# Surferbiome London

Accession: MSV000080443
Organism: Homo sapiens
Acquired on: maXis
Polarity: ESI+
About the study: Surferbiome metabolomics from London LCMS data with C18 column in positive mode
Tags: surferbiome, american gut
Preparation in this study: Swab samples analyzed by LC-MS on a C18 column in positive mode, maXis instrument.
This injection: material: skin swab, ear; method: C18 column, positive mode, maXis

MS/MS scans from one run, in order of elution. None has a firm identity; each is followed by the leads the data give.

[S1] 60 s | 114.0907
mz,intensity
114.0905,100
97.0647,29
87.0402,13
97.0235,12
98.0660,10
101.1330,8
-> Best ion formula, uncertain: C6H12NO+. A better scan would help confirm this.

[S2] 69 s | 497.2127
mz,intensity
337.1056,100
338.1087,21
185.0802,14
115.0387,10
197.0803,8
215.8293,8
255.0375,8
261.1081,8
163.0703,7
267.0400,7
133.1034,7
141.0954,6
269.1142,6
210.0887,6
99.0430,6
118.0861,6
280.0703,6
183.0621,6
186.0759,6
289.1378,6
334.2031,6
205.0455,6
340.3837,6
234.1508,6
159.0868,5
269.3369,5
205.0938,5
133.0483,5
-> Low-mass fragments fit 118.0861 C5H12NO2+, 115.0387 C5H7O3+.

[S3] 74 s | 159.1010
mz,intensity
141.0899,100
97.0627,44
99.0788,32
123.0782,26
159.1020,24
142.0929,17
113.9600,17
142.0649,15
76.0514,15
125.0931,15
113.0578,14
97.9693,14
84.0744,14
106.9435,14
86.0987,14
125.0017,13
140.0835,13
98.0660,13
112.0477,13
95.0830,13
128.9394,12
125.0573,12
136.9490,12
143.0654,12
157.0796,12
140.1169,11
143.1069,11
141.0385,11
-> Best ion formula, uncertain: C8H15O3+. Some main peaks are unassigned, so the spectrum may be mixed.

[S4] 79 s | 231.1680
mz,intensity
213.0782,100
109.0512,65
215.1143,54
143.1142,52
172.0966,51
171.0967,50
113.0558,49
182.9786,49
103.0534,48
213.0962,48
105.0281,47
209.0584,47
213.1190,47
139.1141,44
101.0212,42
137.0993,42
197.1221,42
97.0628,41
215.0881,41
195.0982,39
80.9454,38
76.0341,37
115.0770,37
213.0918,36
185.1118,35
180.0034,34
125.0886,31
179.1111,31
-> Unknown.

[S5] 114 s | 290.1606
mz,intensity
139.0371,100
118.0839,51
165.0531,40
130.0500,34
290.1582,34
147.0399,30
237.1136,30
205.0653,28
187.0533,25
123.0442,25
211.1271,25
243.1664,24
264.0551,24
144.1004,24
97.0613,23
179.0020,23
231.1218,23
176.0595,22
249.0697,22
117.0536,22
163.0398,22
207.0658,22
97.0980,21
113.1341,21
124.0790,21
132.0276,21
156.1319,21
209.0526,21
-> Low-mass fragments fit 130.0500 C5H8NO3+, 117.0536 C5H9O3+.

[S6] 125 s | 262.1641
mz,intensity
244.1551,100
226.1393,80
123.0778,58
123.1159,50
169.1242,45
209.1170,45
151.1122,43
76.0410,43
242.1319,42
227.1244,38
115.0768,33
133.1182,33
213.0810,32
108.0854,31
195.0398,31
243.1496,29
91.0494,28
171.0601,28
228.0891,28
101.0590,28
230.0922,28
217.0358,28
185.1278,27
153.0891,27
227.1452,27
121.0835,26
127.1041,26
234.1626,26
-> Best ion formula, uncertain: C12H24NO5+. A better scan would help confirm this. Some main peaks are unassigned, so the spectrum may be mixed.

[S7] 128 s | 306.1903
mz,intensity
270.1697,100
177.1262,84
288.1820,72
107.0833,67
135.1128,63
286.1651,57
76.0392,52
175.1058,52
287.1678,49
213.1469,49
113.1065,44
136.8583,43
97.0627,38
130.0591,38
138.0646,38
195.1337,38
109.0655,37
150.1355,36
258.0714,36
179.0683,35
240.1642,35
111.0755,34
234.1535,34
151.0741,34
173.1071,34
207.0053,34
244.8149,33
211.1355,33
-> Best ion formula, uncertain: C14H28NO6+. This spectrum alone may not be enough to confirm it.

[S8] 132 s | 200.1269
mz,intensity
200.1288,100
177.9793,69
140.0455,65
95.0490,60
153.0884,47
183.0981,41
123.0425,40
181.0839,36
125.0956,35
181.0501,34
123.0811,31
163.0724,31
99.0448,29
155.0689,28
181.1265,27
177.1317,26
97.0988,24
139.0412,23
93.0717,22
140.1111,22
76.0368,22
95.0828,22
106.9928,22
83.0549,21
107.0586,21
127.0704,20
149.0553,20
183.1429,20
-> Precursor loses C2H7N to 155.0689. Low-mass fragments fit 95.0490 C6H7O+.
